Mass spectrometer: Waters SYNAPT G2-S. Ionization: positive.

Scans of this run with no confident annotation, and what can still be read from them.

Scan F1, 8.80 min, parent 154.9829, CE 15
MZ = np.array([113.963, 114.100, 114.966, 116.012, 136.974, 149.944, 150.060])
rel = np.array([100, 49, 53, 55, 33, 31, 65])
Likely inorganic or metal-containing ion. A better scan would help confirm this. Estimated probability 0.77.

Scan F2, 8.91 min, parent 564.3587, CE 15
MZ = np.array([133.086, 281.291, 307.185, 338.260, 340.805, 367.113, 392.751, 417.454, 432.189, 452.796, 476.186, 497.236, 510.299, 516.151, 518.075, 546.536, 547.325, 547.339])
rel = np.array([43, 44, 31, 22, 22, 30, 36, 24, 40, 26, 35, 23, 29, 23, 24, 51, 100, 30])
The ion is C24H54NO13+. A better scan would help confirm this. Much of the strong signal is not assigned to this ion.

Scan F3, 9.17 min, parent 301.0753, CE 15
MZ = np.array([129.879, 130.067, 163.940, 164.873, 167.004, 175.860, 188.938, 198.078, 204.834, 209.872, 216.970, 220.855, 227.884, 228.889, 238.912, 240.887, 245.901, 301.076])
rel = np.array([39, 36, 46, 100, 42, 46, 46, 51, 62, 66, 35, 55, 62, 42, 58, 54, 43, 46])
The ion is C18H15NaOP+. This ion alone may not settle the call. Much of the strong signal is not assigned to this ion.

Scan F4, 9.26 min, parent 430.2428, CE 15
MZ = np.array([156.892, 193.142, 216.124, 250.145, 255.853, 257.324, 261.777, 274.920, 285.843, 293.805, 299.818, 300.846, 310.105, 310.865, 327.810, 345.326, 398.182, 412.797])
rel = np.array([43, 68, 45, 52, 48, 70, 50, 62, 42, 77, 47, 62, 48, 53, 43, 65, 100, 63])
The ion is C21H36NO8+. A better scan would help confirm this. Much of the strong signal is not assigned to this ion.

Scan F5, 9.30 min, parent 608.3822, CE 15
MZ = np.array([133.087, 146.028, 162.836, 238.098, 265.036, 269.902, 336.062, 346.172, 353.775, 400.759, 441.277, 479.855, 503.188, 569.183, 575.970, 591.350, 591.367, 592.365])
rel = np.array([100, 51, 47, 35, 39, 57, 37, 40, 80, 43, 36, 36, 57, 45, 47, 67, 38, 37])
Ion formula probably C26H58NO14+. A better scan would help confirm this. Much of the strong signal is not assigned to this ion.

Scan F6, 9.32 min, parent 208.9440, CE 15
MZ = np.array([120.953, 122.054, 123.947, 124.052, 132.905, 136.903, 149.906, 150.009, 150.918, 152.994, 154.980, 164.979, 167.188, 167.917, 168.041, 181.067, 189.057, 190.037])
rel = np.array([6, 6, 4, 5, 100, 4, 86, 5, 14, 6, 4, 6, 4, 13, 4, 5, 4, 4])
Likely inorganic or metal-containing ion. Estimated probability 0.80.

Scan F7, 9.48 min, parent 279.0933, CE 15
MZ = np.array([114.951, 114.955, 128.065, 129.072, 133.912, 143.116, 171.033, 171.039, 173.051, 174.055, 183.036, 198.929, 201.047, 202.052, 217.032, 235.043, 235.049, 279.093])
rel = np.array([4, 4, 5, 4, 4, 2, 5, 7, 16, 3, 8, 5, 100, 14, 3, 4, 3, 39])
[M+H]+ of C18H15OP; best candidate, uncertain: Triphenylphosphine oxide, O=P(c1ccccc1)(c1ccccc1)c1ccccc1. Likely class: Benzene and substituted derivatives. A better scan would help confirm this. Estimated probability 0.69.
Assigned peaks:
201.047 = C12H10OP+
279.093 = C18H16OP+ precursor
Structure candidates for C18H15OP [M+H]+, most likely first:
0.69 Triphenylphosphine oxide, O=P(c1ccccc1)(c1ccccc1)c1ccccc1
0.31 other

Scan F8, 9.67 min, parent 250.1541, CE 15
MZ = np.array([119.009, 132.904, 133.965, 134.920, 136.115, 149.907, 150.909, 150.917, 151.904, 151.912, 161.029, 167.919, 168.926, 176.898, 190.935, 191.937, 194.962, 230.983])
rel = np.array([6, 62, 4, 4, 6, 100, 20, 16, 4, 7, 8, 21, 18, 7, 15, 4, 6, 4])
Likely inorganic or metal-containing ion. Estimated probability 0.80. The spectrum may be mixed.

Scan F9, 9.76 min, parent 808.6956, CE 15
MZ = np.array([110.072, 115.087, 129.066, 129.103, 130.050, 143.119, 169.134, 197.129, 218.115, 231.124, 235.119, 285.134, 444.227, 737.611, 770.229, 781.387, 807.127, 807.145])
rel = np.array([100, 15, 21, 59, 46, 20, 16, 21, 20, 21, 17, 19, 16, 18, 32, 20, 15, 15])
No formula scored well. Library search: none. The spectrum may be mixed.

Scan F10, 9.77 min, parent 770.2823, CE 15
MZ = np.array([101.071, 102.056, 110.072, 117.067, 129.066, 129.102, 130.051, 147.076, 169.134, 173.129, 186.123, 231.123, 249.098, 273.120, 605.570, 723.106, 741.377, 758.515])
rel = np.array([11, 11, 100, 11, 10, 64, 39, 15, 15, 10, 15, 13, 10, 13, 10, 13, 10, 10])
No formula scored well. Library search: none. The spectrum may be mixed.

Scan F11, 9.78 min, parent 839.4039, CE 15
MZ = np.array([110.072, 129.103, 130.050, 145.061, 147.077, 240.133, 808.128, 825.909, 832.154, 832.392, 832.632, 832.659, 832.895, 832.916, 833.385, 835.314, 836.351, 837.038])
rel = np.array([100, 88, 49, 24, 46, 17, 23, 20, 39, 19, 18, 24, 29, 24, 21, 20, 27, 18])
No formula scored well. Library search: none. The spectrum may be mixed.

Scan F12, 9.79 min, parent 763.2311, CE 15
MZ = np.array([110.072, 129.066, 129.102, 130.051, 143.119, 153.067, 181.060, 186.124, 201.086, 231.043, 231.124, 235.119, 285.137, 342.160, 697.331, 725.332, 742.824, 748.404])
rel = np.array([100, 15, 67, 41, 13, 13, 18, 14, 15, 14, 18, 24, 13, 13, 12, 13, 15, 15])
No formula scored well. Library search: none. The spectrum may be mixed.

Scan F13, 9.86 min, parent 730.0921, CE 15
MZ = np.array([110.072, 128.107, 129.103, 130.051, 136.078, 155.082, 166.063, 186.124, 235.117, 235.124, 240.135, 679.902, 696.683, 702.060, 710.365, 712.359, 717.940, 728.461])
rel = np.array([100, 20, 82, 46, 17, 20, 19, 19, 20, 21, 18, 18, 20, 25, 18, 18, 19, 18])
No formula scored well. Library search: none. The spectrum may be mixed.

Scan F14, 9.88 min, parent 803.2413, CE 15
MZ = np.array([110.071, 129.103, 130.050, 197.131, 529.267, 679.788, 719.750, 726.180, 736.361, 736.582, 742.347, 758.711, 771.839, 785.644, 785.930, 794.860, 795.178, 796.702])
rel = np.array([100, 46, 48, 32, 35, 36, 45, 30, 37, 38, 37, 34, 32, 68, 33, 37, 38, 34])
No formula scored well. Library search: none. The spectrum may be mixed.

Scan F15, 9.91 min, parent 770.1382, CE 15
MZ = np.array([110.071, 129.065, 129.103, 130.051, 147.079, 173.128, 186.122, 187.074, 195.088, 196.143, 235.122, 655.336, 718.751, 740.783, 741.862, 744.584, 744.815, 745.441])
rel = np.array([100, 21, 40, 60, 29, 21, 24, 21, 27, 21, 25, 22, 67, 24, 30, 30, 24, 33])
No formula scored well. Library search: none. The spectrum may be mixed.

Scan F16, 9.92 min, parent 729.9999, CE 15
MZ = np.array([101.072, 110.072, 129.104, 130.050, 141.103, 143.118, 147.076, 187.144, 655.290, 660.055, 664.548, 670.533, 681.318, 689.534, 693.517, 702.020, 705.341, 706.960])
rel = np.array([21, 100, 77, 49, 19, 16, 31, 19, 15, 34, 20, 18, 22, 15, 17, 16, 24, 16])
No formula scored well. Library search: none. The spectrum may be mixed.

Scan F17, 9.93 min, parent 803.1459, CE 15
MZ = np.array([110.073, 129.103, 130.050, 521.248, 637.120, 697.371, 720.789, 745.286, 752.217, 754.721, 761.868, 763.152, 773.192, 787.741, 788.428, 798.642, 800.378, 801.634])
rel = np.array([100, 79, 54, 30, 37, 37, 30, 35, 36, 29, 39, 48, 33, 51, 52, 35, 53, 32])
No formula scored well. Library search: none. The spectrum may be mixed.

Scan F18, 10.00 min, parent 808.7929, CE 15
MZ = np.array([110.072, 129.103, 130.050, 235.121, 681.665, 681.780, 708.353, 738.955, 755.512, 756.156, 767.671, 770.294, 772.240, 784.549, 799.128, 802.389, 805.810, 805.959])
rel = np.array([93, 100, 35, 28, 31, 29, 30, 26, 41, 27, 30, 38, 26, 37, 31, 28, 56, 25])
No formula scored well. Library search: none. The spectrum may be mixed.

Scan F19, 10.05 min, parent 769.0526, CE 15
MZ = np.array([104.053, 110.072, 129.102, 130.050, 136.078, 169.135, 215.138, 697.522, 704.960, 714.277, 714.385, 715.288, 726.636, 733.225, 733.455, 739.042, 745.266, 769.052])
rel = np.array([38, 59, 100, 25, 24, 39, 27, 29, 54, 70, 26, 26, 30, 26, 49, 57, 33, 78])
Neutral losses: CH2O to 739.042. No formula scored well. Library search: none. The spectrum may be mixed.

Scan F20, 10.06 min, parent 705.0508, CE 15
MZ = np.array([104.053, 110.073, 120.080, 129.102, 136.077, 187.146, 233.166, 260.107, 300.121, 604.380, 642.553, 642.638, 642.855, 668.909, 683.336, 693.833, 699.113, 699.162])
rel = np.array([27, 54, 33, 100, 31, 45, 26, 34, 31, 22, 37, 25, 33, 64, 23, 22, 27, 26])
No formula scored well. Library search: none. The spectrum may be mixed.

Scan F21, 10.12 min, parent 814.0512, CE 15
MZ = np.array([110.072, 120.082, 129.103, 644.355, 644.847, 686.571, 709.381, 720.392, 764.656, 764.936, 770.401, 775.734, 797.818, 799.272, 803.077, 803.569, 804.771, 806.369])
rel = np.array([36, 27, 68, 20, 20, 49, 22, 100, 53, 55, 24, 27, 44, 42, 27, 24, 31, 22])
No formula scored well. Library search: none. The spectrum may be mixed.

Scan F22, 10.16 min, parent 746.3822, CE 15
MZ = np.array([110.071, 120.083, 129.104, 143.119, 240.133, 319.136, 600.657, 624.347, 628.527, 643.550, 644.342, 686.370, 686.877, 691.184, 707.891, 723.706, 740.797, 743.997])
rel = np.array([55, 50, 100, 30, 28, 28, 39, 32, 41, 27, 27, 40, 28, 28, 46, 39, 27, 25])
No formula scored well. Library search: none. The spectrum may be mixed.

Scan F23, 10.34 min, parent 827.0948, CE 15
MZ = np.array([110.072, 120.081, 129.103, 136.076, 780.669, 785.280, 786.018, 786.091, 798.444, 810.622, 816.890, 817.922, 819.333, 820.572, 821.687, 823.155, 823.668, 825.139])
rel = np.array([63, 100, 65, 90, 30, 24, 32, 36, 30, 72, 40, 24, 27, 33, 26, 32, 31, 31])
No formula scored well. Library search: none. The spectrum may be mixed.

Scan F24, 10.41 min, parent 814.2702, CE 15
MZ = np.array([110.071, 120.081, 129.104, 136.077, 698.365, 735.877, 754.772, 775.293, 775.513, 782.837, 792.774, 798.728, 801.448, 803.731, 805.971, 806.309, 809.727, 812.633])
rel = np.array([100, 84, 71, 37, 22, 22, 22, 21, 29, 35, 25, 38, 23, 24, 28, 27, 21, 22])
Likely multiply charged ion. This ion alone may not settle the call. Estimated probability 0.90. The spectrum may be mixed.

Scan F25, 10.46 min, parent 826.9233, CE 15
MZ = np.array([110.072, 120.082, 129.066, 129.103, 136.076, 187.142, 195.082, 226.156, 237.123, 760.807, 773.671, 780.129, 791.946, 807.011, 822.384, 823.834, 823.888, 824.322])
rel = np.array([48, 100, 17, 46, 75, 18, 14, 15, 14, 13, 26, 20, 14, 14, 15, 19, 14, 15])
No formula scored well. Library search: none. The spectrum may be mixed.
